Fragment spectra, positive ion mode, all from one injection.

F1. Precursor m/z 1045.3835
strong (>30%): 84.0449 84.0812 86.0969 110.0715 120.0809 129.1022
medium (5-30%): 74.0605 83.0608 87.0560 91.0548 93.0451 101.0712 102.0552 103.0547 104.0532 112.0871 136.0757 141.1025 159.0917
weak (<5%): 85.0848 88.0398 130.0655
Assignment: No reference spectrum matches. No confident formula. Fragments with one fitting formula: 159.0917 C10H11N2+, 141.1025 C7H13N2O+, 120.0809 C8H10N+, 112.0871 C5H10N3+, 110.0715 C5H8N3+, 103.0547 C8H7+, 102.0552 C4H8NO2+, 101.0712 C4H9N2O+, 93.0451 C5H5N2+, 91.0548 C7H7+, 87.0560 C3H7N2O+, 86.0969 C5H12N+, 84.0812 C5H10N+, 84.0449 C4H6NO+, 83.0608 C4H7N2+, 74.0605 C3H8NO+. Elutes at 363 s.

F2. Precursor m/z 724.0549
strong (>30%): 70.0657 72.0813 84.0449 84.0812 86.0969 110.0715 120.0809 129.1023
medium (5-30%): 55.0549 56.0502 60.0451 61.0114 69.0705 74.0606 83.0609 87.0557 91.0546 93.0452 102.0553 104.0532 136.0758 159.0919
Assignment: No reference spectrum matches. No confident formula. Fragments with one fitting formula: 159.0919 C10H11N2+, 120.0809 C8H10N+, 110.0715 C5H8N3+, 102.0553 C4H8NO2+, 93.0452 C5H5N2+, 91.0546 C7H7+, 87.0557 C3H7N2O+, 86.0969 C5H12N+, 84.0812 C5H10N+, 84.0449 C4H6NO+, 83.0609 C4H7N2+, 74.0606 C3H8NO+, 72.0813 C4H10N+, 70.0657 C4H8N+, 69.0705 C5H9+, 60.0451 C2H6NO+, 56.0502 C3H6N+, 55.0549 C4H7+. Elutes at 364 s.

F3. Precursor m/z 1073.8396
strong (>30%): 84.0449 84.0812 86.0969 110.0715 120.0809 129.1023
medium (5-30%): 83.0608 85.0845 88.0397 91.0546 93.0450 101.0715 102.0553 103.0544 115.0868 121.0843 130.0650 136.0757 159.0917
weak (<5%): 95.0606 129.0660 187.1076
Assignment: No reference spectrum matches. No confident formula. Fragments with one fitting formula: 159.0917 C10H11N2+, 130.0650 C9H8N+, 120.0809 C8H10N+, 115.0868 C5H11N2O+, 110.0715 C5H8N3+, 103.0544 C8H7+, 102.0553 C4H8NO2+, 101.0715 C4H9N2O+, 93.0450 C5H5N2+, 91.0546 C7H7+, 88.0397 C3H6NO2+, 86.0969 C5H12N+, 84.0812 C5H10N+, 84.0449 C4H6NO+, 83.0608 C4H7N2+. Elutes at 364 s.

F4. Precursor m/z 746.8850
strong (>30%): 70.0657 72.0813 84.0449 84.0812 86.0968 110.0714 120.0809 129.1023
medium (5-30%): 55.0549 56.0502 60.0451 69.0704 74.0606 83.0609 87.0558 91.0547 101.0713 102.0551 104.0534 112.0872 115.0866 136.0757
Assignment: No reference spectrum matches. No confident formula. Fragments with one fitting formula: 120.0809 C8H10N+, 115.0866 C5H11N2O+, 112.0872 C5H10N3+, 110.0714 C5H8N3+, 102.0551 C4H8NO2+, 101.0713 C4H9N2O+, 91.0547 C7H7+, 87.0558 C3H7N2O+, 86.0968 C5H12N+, 84.0812 C5H10N+, 84.0449 C4H6NO+, 83.0609 C4H7N2+, 74.0606 C3H8NO+, 72.0813 C4H10N+, 70.0657 C4H8N+, 69.0704 C5H9+, 60.0451 C2H6NO+, 56.0502 C3H6N+, 55.0549 C4H7+. Elutes at 364 s.

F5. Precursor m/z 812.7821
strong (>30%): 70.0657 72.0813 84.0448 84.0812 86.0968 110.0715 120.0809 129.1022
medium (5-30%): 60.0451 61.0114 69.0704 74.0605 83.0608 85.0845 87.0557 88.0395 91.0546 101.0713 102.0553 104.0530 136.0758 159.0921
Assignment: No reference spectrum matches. No confident formula. Fragments with one fitting formula: 159.0921 C10H11N2+, 120.0809 C8H10N+, 110.0715 C5H8N3+, 102.0553 C4H8NO2+, 101.0713 C4H9N2O+, 91.0546 C7H7+, 88.0395 C3H6NO2+, 87.0557 C3H7N2O+, 86.0968 C5H12N+, 84.0812 C5H10N+, 84.0448 C4H6NO+, 83.0608 C4H7N2+, 74.0605 C3H8NO+, 72.0813 C4H10N+, 70.0657 C4H8N+, 69.0704 C5H9+, 60.0451 C2H6NO+. Elutes at 364 s.

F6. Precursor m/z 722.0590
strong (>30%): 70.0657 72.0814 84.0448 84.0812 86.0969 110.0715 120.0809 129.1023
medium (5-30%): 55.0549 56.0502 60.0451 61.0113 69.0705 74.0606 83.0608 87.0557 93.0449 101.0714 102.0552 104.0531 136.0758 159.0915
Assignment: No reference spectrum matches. No confident formula. Fragments with one fitting formula: 159.0915 C10H11N2+, 120.0809 C8H10N+, 110.0715 C5H8N3+, 102.0552 C4H8NO2+, 101.0714 C4H9N2O+, 93.0449 C5H5N2+, 87.0557 C3H7N2O+, 86.0969 C5H12N+, 84.0812 C5H10N+, 84.0448 C4H6NO+, 83.0608 C4H7N2+, 74.0606 C3H8NO+, 72.0814 C4H10N+, 70.0657 C4H8N+, 69.0705 C5H9+, 60.0451 C2H6NO+, 56.0502 C3H6N+, 55.0549 C4H7+. Elutes at 366 s.

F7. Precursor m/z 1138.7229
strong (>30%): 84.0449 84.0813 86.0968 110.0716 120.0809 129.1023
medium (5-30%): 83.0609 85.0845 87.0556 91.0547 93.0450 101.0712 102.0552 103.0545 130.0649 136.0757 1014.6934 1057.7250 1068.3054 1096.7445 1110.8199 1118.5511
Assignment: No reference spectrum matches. No confident formula. Fragments with one fitting formula: 130.0649 C9H8N+, 120.0809 C8H10N+, 110.0716 C5H8N3+, 103.0545 C8H7+, 102.0552 C4H8NO2+, 101.0712 C4H9N2O+, 93.0450 C5H5N2+, 91.0547 C7H7+, 87.0556 C3H7N2O+, 86.0968 C5H12N+, 84.0813 C5H10N+, 84.0449 C4H6NO+, 83.0609 C4H7N2+. Elutes at 367 s.

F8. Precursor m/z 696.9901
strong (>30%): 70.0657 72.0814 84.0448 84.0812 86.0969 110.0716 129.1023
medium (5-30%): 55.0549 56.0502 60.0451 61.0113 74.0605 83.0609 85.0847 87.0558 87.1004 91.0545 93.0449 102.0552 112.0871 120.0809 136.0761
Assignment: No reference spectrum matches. No confident formula. Fragments with one fitting formula: 136.0761 C8H10NO+, 120.0809 C8H10N+, 112.0871 C5H10N3+, 110.0716 C5H8N3+, 102.0552 C4H8NO2+, 93.0449 C5H5N2+, 91.0545 C7H7+, 87.0558 C3H7N2O+, 86.0969 C5H12N+, 84.0812 C5H10N+, 84.0448 C4H6NO+, 83.0609 C4H7N2+, 74.0605 C3H8NO+, 72.0814 C4H10N+, 70.0657 C4H8N+, 60.0451 C2H6NO+, 56.0502 C3H6N+, 55.0549 C4H7+. Elutes at 367 s.

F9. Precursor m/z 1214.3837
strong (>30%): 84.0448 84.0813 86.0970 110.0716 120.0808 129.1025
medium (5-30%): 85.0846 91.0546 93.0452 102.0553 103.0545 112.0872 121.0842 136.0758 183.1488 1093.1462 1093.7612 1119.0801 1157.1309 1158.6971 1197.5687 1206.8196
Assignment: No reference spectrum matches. No confident formula. Fragments with one fitting formula: 129.1025 C6H13N2O+, 120.0808 C8H10N+, 112.0872 C5H10N3+, 110.0716 C5H8N3+, 103.0545 C8H7+, 102.0553 C4H8NO2+, 93.0452 C5H5N2+, 91.0546 C7H7+, 86.0970 C5H12N+, 84.0813 C5H10N+, 84.0448 C4H6NO+. Elutes at 368 s.

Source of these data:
MS platform: Q Exactive Plus
Study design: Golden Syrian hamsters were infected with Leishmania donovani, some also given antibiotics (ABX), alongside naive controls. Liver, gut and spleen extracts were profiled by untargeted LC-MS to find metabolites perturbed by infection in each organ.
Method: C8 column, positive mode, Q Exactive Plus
Run type: blank
Study: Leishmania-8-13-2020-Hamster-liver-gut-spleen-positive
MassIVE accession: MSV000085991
